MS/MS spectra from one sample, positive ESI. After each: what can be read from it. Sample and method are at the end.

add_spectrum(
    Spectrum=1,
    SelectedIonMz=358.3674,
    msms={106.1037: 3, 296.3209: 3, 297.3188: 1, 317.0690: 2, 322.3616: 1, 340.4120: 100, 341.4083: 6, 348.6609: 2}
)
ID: Ion formula probably C22H48NO2+. Much of the strong signal is not assigned to this ion. Elutes at 84.3 min. Energy setting: 35.

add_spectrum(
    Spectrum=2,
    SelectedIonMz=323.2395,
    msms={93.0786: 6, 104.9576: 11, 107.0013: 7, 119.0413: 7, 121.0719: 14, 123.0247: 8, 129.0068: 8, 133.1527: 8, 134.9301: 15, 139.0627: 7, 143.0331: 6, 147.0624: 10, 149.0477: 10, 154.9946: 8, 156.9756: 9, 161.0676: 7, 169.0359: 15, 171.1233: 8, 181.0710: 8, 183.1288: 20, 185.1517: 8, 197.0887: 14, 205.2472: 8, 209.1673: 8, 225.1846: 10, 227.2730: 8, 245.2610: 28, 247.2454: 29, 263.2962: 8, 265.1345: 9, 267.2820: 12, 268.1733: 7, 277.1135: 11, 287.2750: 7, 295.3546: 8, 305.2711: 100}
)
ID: Small ions: 171.1233 C7H15N4O+. Elutes at 84.4 min. Energy setting: 35.

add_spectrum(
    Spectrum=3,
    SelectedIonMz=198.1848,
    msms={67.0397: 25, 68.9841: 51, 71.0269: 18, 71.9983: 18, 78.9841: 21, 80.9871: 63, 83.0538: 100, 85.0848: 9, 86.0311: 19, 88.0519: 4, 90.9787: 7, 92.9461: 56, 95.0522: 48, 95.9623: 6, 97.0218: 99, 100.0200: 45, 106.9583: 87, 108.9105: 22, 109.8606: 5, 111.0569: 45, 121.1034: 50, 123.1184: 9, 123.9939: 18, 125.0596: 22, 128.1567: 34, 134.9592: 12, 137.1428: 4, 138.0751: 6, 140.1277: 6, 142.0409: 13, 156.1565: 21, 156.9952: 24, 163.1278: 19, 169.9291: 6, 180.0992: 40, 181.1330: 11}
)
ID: Ion formula probably C12H24NO+. A better scan would help confirm this. Much of the strong signal is not assigned to this ion. Elutes at 84.6 min. Energy setting: 35.

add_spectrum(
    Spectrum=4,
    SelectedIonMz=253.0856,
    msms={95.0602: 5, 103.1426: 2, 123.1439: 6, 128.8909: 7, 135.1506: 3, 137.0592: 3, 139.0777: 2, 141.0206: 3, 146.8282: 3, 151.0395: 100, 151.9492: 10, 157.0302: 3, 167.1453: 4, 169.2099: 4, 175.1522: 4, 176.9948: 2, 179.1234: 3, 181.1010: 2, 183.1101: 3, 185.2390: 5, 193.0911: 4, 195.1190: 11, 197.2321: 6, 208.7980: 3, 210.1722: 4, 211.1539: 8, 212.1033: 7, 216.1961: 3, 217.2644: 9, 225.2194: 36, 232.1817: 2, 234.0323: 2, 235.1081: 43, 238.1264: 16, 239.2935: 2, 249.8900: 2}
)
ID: Ion formula probably C16H13O3+. Elutes at 84.7 min. Energy setting: 35.

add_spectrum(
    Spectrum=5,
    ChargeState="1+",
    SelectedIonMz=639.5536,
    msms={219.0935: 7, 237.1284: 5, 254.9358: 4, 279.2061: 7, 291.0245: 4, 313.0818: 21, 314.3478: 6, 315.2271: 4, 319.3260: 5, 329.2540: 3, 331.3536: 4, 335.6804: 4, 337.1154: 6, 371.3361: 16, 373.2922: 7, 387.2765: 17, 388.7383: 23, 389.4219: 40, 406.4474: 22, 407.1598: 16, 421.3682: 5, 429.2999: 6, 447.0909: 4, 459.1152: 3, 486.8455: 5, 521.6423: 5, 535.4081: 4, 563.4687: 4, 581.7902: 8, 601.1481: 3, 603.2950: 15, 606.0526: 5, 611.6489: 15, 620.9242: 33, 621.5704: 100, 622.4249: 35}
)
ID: Ion formula probably C39H75O6+. A better scan would help confirm this. Much of the strong signal is not assigned to this ion. Elutes at 84.9 min. Energy setting: 35.

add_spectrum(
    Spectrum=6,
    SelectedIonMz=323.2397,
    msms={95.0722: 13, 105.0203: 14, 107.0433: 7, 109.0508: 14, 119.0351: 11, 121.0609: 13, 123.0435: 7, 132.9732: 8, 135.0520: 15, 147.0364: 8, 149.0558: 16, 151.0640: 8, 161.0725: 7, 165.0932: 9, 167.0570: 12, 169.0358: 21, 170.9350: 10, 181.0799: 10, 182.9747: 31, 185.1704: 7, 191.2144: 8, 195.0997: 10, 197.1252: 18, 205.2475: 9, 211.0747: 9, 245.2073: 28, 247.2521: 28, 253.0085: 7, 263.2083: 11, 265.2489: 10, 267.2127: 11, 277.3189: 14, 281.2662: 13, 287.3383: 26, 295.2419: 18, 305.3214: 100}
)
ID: Small ions: 119.0351 C5H3N4+, 109.0508 C4H5N4+. Elutes at 85.1 min. Energy setting: 35.

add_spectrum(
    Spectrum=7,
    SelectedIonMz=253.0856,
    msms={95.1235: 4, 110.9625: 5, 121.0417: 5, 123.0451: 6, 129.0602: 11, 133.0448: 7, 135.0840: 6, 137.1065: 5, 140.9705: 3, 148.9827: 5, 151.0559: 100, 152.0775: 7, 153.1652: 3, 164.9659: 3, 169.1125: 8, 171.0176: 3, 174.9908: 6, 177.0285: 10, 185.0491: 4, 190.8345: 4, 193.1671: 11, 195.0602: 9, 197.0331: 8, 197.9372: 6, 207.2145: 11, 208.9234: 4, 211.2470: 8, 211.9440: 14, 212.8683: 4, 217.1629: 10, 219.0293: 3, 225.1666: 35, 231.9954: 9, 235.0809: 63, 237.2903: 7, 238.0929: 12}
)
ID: Ion formula probably C16H13O3+. Much of the strong signal is not assigned to this ion. Elutes at 85.5 min. Energy setting: 35.

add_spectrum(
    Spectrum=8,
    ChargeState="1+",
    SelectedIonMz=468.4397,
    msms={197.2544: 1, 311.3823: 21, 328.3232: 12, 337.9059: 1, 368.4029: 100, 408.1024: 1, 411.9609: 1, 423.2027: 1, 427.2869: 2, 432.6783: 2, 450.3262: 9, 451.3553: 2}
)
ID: Tentative formulas, best first: C29H58NO3+ (32% of fragment height). Elutes at 85.9 min. Energy setting: 35.

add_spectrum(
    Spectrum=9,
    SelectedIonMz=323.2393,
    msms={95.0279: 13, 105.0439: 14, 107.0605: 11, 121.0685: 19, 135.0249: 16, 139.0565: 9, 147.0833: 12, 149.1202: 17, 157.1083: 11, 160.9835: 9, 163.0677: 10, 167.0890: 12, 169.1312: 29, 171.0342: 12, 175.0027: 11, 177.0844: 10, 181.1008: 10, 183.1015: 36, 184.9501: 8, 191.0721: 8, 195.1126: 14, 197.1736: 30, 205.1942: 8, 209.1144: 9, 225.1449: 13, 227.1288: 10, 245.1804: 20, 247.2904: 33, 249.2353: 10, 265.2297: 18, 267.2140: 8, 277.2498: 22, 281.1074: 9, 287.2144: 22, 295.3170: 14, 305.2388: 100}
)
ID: Small ions: 107.0605 C6H7N2+. Elutes at 86.0 min. Energy setting: 35.

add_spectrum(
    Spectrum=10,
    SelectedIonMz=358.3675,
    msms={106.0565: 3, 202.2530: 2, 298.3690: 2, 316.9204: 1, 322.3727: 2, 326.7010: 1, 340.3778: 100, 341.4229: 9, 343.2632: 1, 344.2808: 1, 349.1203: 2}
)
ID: Ion formula probably C22H48NO2+. Much of the strong signal is not assigned to this ion. Elutes at 86.2 min. Energy setting: 35.

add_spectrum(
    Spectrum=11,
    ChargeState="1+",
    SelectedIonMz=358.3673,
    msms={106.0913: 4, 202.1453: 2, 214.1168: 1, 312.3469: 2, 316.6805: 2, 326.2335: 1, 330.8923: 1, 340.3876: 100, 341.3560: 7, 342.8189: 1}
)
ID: Ion formula probably C22H48NO2+. Much of the strong signal is not assigned to this ion. Elutes at 86.8 min. Energy setting: 35.

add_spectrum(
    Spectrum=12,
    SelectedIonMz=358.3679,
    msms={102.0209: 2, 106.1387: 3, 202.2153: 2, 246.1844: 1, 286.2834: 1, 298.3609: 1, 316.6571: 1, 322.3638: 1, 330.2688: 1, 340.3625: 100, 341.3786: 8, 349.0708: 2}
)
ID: Ion formula probably C22H48NO2+. Elutes at 87.2 min. Energy setting: 35.

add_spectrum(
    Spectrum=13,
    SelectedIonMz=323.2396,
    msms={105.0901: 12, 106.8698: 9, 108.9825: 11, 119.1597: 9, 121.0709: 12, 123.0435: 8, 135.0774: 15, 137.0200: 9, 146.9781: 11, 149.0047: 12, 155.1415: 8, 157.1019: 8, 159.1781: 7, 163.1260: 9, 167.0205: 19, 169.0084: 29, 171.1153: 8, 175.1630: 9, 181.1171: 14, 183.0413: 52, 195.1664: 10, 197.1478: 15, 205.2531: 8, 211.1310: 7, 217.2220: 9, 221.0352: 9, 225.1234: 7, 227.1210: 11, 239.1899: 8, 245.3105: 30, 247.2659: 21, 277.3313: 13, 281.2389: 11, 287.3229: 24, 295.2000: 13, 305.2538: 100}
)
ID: Small ions: 157.1019 C12H13+. Elutes at 87.5 min. Energy setting: 35.

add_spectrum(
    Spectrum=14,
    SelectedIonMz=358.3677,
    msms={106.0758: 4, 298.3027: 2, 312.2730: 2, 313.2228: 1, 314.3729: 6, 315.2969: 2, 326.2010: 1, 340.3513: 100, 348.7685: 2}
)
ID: Ion formula probably C22H48NO2+. Much of the strong signal is not assigned to this ion. Elutes at 88.0 min. Energy setting: 35.

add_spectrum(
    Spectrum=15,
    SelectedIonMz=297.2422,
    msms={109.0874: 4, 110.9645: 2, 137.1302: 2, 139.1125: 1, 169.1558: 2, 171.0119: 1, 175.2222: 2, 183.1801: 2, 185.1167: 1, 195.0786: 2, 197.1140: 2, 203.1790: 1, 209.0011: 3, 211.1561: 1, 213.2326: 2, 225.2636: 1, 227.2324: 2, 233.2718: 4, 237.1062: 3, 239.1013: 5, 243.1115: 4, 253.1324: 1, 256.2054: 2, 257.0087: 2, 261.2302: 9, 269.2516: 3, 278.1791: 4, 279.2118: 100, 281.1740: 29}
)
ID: Ion formula probably C18H33O3+. A better scan would help confirm this. Much of the strong signal is not assigned to this ion. Elutes at 88.9 min. Energy setting: 35.

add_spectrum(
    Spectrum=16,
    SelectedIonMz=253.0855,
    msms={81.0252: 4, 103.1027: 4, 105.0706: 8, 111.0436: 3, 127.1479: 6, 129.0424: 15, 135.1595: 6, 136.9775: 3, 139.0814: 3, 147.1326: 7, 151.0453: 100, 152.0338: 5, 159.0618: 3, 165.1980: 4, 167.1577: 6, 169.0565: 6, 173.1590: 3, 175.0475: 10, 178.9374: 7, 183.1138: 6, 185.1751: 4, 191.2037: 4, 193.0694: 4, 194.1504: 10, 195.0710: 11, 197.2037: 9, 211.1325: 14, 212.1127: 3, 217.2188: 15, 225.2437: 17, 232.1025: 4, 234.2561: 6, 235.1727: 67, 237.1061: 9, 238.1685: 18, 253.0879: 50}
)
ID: Small ions: 105.0706 C8H9+. Elutes at 89.1 min. Energy setting: 35.

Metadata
Instrument: LTQ-FT (Thermo Fisher Scientific)
This injection: blank or medium control
Title: LC-MS analysis of parsley
Repository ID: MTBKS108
